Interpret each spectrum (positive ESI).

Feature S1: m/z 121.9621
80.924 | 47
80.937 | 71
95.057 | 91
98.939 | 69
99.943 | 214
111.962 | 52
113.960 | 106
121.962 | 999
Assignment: Reads as inorganic or metal-containing ion. This scan alone may not settle the call. Confidence 0.78. Eluted at 7.5 min.

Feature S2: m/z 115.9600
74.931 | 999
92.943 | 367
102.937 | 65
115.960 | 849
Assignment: Reads as inorganic or metal-containing ion. Confidence 0.80. Eluted at 7.5 min.

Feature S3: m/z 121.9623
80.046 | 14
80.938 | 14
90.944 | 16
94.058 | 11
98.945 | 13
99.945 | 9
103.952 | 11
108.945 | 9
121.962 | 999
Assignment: Reads as inorganic or metal-containing ion. This scan alone may not settle the call. Confidence 0.76. Eluted at 7.5 min.

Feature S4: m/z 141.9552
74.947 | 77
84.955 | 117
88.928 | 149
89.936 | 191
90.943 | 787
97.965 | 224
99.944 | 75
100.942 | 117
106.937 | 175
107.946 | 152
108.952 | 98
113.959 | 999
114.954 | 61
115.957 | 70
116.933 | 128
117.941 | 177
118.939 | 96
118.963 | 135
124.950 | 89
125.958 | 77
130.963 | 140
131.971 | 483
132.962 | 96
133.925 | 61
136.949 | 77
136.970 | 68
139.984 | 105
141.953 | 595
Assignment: Reads as inorganic or metal-containing ion. Confidence 0.80. Eluted at 7.5 min.

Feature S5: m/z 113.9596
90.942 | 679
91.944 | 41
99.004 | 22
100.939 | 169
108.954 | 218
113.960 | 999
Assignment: Reads as inorganic or metal-containing ion. Confidence 0.80. Eluted at 7.5 min.

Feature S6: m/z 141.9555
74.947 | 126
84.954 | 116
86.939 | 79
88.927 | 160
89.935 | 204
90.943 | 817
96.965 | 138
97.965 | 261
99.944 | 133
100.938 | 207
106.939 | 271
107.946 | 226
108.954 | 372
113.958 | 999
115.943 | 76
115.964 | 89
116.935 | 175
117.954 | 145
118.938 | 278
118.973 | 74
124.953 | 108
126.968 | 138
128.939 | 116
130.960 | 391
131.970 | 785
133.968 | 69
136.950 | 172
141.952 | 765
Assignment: Reads as inorganic or metal-containing ion. Confidence 0.80. Eluted at 7.5 min.

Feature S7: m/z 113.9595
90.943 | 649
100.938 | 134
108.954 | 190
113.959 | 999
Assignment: Reads as inorganic or metal-containing ion. Confidence 0.80. Eluted at 7.5 min.

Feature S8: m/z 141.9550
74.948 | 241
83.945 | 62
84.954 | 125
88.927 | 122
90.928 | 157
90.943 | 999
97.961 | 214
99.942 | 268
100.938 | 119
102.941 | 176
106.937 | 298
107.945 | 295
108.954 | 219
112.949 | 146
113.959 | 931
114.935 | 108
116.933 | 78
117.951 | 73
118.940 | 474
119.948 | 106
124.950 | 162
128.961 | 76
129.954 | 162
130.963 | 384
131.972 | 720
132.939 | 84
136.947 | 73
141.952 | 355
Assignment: Reads as inorganic or metal-containing ion. Confidence 0.80. Eluted at 7.6 min.

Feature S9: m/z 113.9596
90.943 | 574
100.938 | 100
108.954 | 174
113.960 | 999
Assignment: Reads as inorganic or metal-containing ion. Confidence 0.80. Eluted at 7.6 min.

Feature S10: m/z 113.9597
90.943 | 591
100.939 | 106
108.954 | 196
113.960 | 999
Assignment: Reads as inorganic or metal-containing ion. Confidence 0.80. Eluted at 7.6 min.

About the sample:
Organism: Homo sapiens
MS platform: maXis
Material: skin
Clinical group: healthy
Data set: DrugMetabolism
